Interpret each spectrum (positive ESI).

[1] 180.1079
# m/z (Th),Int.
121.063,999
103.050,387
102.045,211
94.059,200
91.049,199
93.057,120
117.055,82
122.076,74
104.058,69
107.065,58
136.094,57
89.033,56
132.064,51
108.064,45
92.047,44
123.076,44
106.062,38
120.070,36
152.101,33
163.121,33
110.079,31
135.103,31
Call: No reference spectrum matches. Formula: undetermined. By mass alone: 103.050 C3H7N2O2+. It comes off at 8.1 min.

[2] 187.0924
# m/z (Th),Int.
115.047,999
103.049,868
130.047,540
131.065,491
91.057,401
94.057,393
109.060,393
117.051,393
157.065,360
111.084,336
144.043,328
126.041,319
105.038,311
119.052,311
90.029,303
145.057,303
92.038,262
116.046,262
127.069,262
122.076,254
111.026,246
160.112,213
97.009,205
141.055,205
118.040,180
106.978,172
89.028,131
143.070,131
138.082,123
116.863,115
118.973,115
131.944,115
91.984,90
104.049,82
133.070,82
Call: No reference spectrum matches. Formula: undetermined. It comes off at 8.1 min.

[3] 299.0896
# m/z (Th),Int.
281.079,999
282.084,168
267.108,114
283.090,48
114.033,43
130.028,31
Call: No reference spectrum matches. Formula: undetermined. Losses from the precursor: H2O to 281.079. It comes off at 8.1 min.

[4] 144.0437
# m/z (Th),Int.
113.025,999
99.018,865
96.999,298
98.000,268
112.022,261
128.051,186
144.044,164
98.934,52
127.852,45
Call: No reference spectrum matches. Formula: undetermined. Losses from the precursor: C2H6O to 98.000. By mass alone: 128.051 C9H6N+, 113.025 C5H5O3+. It comes off at 8.1 min.

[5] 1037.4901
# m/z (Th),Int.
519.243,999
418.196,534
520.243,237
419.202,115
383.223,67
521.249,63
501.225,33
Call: Ion formula probably C50H69N8O16+. This ion alone may not settle the call. It comes off at 8.1 min.

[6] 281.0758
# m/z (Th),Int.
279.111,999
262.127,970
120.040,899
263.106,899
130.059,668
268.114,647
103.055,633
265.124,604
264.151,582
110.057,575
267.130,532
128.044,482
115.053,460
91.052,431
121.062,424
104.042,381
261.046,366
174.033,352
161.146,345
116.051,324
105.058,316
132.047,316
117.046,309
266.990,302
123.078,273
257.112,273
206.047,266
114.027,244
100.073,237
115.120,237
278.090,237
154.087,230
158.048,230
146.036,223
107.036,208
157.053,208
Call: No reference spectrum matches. Formula: undetermined. By mass alone: 154.087 C8H12NO2+, 103.055 C8H7+. It comes off at 8.2 min.

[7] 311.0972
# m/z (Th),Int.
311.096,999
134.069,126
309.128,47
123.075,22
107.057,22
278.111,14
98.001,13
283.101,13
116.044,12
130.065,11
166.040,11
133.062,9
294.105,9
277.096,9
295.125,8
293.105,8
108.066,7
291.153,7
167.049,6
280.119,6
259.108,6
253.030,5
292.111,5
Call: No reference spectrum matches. Formula: undetermined. Losses from the precursor: CO to 283.101. By mass alone: 130.065 C9H8N+, 108.066 C3H10NO3+. It comes off at 8.2 min.

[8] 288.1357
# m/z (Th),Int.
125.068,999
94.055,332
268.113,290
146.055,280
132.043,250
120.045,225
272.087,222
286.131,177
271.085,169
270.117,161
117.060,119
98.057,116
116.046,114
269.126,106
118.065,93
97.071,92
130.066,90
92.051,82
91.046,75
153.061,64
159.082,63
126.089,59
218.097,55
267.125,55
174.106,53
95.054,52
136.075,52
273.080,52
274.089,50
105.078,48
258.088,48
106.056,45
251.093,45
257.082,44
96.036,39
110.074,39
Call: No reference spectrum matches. Formula: undetermined. By mass alone: 130.066 C9H8N+, 118.065 C8H8N+, 92.051 C6H6N+. It comes off at 8.2 min.

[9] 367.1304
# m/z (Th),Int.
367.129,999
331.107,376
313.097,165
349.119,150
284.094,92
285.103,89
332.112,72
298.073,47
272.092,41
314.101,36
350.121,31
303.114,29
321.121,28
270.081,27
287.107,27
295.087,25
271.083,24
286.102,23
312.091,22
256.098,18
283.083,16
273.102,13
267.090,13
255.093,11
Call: Ion formula probably C20H19N2O5+. It comes off at 8.2 min.
Assigned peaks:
- 256.098: C15H14NO3+ (C5H5NO2 lost)
- 272.092: C15H14NO4+ (C5H5NO lost)
- 285.103: C19H13N2O+ (CH6O4 lost)
- 295.087: C20H11N2O+ (H8O4 lost)
- 298.073: C16H12NO5+ (C4H7N lost)
- 303.114: C19H15N2O2+ (CH2O2 + H2O lost)
- 313.097: C20H13N2O2+ (3 H2O lost)
- 331.107: C20H15N2O3+ (2 H2O lost)
- 349.119: C20H17N2O4+ (H2O lost)
- 367.129: precursor

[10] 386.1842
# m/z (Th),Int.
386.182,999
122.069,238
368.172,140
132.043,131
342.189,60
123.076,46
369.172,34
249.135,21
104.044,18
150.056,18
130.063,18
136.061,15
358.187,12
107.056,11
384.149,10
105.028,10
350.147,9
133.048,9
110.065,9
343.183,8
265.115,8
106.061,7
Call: Likely formula C19H23N5O4 ([M+H]+, ion C19H24N5O4+). It comes off at 8.2 min.
Assigned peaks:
- 105.028: C2H5N2O3+
- 123.076: C3H11N2O3+
- 150.056: C8H8NO2+
- 249.135: C12H17N4O2+ (C7H7NO2 lost)
- 358.187: C18H24N5O3+ (CO lost)
- 368.172: C19H22N5O3+ (H2O lost)
- 386.182: precursor

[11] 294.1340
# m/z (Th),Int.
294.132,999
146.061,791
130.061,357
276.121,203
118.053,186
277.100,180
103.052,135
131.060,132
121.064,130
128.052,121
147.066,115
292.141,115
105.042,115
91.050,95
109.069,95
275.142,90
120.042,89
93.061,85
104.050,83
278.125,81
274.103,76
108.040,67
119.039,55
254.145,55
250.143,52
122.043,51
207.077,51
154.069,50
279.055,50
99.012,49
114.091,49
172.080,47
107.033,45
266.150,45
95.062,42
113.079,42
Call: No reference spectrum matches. Formula: undetermined. Losses from the precursor: H2O to 276.121. By mass alone: 131.060 C8H7N2+, 107.033 C3H7O4+, 104.050 C7H6N+. It comes off at 8.3 min.

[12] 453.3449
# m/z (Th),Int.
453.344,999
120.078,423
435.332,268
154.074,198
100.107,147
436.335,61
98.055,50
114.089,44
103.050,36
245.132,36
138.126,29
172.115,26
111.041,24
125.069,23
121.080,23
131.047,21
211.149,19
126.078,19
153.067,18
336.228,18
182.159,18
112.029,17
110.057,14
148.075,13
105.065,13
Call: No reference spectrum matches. Ranked ion formulas (unconfirmed): C24H45N4O4+ (score 0.26, explains 58%). Losses from the precursor: H2O to 435.332. By mass alone: 103.050 C3H7N2O2+. It comes off at 8.4 min.

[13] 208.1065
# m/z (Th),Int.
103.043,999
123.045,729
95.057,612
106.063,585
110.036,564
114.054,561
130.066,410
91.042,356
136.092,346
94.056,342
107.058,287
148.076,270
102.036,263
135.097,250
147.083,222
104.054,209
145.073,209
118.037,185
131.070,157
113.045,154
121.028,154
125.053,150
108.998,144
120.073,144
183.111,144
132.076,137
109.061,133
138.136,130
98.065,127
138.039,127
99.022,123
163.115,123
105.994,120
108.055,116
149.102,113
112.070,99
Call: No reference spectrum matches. Formula: undetermined. It comes off at 8.4 min.

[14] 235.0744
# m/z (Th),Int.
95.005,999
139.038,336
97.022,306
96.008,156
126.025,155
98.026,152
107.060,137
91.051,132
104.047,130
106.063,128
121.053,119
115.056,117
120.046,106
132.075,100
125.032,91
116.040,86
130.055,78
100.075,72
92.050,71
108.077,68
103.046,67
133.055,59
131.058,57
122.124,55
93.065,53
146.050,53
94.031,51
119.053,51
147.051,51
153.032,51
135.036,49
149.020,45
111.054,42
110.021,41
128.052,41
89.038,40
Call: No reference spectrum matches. Formula: undetermined. By mass alone: 107.060 C6H7N2+, 92.050 C6H6N+. It comes off at 8.5 min.

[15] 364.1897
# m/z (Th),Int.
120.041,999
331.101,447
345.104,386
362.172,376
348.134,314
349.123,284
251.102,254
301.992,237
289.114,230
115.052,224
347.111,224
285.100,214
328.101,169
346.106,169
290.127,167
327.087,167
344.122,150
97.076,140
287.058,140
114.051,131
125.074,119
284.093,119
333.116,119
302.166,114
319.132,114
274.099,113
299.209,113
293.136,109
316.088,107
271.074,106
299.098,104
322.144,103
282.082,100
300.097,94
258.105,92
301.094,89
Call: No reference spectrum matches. Formula: undetermined. Losses from the precursor: C2H7N to 319.132. By mass alone: 97.076 C5H9N2+. It comes off at 8.5 min.

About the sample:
Source: Bacillus velezensis
Mass spectrometer: micrOTOF-Q II
Preparation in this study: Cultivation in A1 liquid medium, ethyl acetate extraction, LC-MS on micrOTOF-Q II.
Medium: A1 liquid medium
Extract: ethyl acetate
Material: culture extract
Project: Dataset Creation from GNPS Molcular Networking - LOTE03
Tags: Marine, Bacteria
